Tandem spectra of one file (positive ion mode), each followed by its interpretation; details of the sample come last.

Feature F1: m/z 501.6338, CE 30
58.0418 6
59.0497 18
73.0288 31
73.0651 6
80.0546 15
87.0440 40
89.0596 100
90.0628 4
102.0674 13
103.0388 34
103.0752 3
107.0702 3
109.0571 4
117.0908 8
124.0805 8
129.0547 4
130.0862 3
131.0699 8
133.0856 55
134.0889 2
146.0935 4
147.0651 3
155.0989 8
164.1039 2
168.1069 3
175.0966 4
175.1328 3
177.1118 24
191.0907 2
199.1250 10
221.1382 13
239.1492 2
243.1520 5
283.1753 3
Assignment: Small ions: 133.0856 C6H13O3+, 131.0699 C6H11O3+, 117.0908 C6H13O2+, 103.0388 C4H7O3+, 89.0596 C4H9O2+, 87.0440 C4H7O2+, 73.0651 C4H9O+, 73.0288 C3H5O2+, 59.0497 C3H7O+. Commonly read as 133.0856 (polyethylene glycol unit), 89.0596 (polyethylene glycol unit), though other structures fit. The spectrum may be mixed. Observed at 9.8 min.

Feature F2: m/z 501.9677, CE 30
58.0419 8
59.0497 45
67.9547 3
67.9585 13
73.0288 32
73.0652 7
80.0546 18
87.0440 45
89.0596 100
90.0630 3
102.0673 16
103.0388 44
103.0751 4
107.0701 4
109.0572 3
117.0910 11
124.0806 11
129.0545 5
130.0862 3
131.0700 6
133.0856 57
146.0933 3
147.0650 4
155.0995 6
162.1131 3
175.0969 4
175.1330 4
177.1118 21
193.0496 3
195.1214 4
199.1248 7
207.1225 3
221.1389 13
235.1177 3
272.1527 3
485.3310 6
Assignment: Small ions: 133.0856 C6H13O3+, 131.0700 C6H11O3+, 129.0545 C6H9O3+, 117.0910 C6H13O2+, 103.0388 C4H7O3+, 89.0596 C4H9O2+, 87.0440 C4H7O2+, 73.0652 C4H9O+, 73.0288 C3H5O2+, 59.0497 C3H7O+. Commonly read as 133.0856 (polyethylene glycol unit), 89.0596 (polyethylene glycol unit), though other structures fit. The spectrum may be mixed. Observed at 9.9 min.

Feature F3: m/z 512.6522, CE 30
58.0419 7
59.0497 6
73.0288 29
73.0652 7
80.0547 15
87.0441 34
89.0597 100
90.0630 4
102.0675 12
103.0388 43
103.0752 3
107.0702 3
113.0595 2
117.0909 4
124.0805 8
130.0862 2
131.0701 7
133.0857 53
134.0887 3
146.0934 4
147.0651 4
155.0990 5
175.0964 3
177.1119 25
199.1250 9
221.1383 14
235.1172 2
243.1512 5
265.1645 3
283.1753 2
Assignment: Small ions: 133.0857 C6H13O3+, 131.0701 C6H11O3+, 103.0388 C4H7O3+, 89.0597 C4H9O2+, 87.0441 C4H7O2+, 73.0652 C4H9O+, 73.0288 C3H5O2+, 59.0497 C3H7O+. Commonly read as 133.0857 (polyethylene glycol unit), 89.0597 (polyethylene glycol unit), though other structures fit. The spectrum may be mixed. Observed at 9.8 min.

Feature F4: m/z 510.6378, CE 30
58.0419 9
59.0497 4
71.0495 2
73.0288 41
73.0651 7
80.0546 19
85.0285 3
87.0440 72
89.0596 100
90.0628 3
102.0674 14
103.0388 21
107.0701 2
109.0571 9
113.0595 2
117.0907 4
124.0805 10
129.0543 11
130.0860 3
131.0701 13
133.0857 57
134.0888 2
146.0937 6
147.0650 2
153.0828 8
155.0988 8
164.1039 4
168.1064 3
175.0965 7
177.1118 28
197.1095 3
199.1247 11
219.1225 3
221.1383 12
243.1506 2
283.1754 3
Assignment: Small ions: 133.0857 C6H13O3+, 131.0701 C6H11O3+, 129.0543 C6H9O3+, 103.0388 C4H7O3+, 89.0596 C4H9O2+, 87.0440 C4H7O2+, 73.0651 C4H9O+, 73.0288 C3H5O2+. Commonly read as 133.0857 (polyethylene glycol unit), 89.0596 (polyethylene glycol unit), though other structures fit. The spectrum may be mixed. Observed at 9.8 min.

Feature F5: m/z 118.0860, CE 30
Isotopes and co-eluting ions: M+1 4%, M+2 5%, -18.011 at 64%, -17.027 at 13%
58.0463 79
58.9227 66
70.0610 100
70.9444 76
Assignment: Ion formula probably C5H12NO2+. Some main peaks are unassigned, so the spectrum may be mixed. Observed at 9.8 min.

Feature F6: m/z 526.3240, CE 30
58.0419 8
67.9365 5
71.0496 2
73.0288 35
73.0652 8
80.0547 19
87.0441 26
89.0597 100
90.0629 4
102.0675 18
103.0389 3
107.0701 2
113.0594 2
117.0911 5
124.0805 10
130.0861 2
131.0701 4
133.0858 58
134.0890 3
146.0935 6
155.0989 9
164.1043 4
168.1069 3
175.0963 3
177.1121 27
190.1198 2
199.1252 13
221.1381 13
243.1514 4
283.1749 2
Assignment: Reads as multiply charged ion. Another ion of the same compound would help confirm this. Confidence 0.90. The spectrum may be mixed. Observed at 9.8 min.

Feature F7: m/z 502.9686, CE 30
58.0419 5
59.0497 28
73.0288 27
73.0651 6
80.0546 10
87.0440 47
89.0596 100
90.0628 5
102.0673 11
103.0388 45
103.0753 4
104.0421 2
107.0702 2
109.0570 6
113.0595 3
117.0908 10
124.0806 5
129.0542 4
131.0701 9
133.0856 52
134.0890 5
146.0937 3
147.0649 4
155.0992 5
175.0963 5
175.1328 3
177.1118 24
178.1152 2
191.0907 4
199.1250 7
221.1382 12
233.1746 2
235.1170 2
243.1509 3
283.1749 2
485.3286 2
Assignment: Small ions: 133.0856 C6H13O3+, 131.0701 C6H11O3+, 117.0908 C6H13O2+, 103.0388 C4H7O3+, 89.0596 C4H9O2+, 87.0440 C4H7O2+, 73.0651 C4H9O+, 73.0288 C3H5O2+, 59.0497 C3H7O+. Commonly read as 133.0856 (polyethylene glycol unit), 89.0596 (polyethylene glycol unit), though other structures fit. The spectrum may be mixed. Observed at 9.8 min.

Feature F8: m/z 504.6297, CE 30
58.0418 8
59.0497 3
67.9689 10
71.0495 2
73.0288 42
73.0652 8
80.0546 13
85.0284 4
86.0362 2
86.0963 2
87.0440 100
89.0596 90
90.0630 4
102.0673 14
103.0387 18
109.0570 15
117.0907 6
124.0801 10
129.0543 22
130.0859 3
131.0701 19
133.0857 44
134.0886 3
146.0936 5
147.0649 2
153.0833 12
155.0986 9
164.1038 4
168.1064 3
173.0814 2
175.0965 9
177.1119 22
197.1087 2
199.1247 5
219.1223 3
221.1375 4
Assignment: Small ions: 133.0857 C6H13O3+, 131.0701 C6H11O3+, 129.0543 C6H9O3+, 117.0907 C6H13O2+, 103.0387 C4H7O3+, 89.0596 C4H9O2+, 87.0440 C4H7O2+, 73.0652 C4H9O+, 73.0288 C3H5O2+. Commonly read as 133.0857 (polyethylene glycol unit), 89.0596 (polyethylene glycol unit), though other structures fit. The spectrum may be mixed. Observed at 9.8 min.

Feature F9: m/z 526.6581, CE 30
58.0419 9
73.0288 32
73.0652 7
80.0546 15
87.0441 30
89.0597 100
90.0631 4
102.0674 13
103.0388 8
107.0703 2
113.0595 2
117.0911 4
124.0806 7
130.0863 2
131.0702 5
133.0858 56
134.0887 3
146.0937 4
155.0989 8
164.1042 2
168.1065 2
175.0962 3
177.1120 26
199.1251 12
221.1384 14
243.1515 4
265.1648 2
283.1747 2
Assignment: Small ions: 133.0858 C6H13O3+, 103.0388 C4H7O3+, 89.0597 C4H9O2+, 87.0441 C4H7O2+, 73.0652 C4H9O+, 73.0288 C3H5O2+. Commonly read as 133.0858 (polyethylene glycol unit), 89.0597 (polyethylene glycol unit), though other structures fit. The spectrum may be mixed. Observed at 9.8 min.

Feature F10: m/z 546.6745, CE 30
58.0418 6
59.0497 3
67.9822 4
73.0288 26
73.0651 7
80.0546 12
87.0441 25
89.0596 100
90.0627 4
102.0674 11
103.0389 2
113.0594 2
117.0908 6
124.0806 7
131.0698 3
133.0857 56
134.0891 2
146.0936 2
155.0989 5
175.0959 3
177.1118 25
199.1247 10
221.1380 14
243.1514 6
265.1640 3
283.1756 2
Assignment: Reads as multiply charged ion. Another ion of the same compound would help confirm this. Confidence 0.90. The spectrum may be mixed. Observed at 9.9 min.

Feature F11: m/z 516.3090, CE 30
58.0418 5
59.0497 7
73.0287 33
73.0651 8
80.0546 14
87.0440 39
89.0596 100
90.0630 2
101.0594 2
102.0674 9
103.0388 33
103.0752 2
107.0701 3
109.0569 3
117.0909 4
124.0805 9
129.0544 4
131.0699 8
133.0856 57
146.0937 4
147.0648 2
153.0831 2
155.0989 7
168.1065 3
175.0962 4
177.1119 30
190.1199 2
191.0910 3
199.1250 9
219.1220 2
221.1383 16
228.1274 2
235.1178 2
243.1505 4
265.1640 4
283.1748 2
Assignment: Tentative formulas, best first: C26H47NO7P+ 0.20. Small ions: 133.0856 C6H13O3+, 131.0699 C6H11O3+, 103.0388 C4H7O3+, 89.0596 C4H9O2+, 87.0440 C4H7O2+, 73.0651 C4H9O+, 73.0287 C3H5O2+, 59.0497 C3H7O+. Commonly read as 133.0856 (polyethylene glycol unit), 89.0596 (polyethylene glycol unit), though other structures fit. The spectrum may be mixed. Observed at 9.8 min.

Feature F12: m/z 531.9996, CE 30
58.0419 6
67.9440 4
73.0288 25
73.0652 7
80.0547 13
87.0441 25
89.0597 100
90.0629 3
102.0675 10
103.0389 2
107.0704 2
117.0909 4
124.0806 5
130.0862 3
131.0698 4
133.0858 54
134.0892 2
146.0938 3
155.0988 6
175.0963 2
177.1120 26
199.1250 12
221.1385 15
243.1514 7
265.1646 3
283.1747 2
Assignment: Reads as multiply charged ion. Another ion of the same compound would help confirm this. Confidence 0.90. The spectrum may be mixed. Observed at 9.8 min.

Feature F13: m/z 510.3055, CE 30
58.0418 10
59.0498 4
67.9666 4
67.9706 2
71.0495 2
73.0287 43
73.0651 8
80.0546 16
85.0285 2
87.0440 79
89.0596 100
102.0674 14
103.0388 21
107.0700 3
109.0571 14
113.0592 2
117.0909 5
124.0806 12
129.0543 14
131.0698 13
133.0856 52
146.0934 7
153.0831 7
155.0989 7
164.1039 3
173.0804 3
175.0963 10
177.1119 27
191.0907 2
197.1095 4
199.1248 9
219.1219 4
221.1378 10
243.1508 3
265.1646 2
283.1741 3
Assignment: Small ions: 133.0856 C6H13O3+, 131.0698 C6H11O3+, 129.0543 C6H9O3+, 103.0388 C4H7O3+, 89.0596 C4H9O2+, 87.0440 C4H7O2+, 73.0651 C4H9O+, 73.0287 C3H5O2+. Commonly read as 133.0856 (polyethylene glycol unit), 89.0596 (polyethylene glycol unit), though other structures fit. The spectrum may be mixed. Observed at 9.8 min.

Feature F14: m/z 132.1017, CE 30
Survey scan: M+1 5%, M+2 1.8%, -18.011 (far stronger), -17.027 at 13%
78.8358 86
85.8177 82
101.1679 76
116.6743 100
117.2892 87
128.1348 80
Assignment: Composition C6H14NO2+; not identified further. This scan alone may not settle the call. Some main peaks are unassigned, so the spectrum may be mixed. Observed at 9.8 min.

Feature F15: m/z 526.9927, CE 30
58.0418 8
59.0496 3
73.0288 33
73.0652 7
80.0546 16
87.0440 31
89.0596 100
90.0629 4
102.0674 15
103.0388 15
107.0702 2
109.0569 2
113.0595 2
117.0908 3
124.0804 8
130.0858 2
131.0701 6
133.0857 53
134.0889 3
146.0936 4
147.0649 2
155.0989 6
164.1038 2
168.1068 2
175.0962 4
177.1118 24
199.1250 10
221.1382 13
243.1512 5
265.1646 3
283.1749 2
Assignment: Small ions: 133.0857 C6H13O3+, 131.0701 C6H11O3+, 103.0388 C4H7O3+, 89.0596 C4H9O2+, 87.0440 C4H7O2+, 73.0652 C4H9O+, 73.0288 C3H5O2+. Commonly read as 133.0857 (polyethylene glycol unit), 89.0596 (polyethylene glycol unit), though other structures fit. The spectrum may be mixed. Observed at 9.8 min.

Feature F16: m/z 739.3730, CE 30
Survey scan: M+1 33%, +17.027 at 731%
67.9590 8
73.0651 2
87.0441 6 C4H7O2+
89.0596 40 C4H9O2+
103.0387 2
133.0858 16 C6H13O3+
149.0233 14 C8H5O3+
177.1117 7 C8H17O4+
193.0493 37 C10H9O4+
237.0505 2
237.0755 100 C12H13O5+
238.0783 5
281.1018 17 C14H17O6+
325.1281 6 C16H21O7+
369.1555 6
Assignment: Ion formula probably C34H59O17+. Confidence 0.66. Observed at 9.8 min.

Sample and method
Acquired on: Thermo Scientific Q Exactive Plus
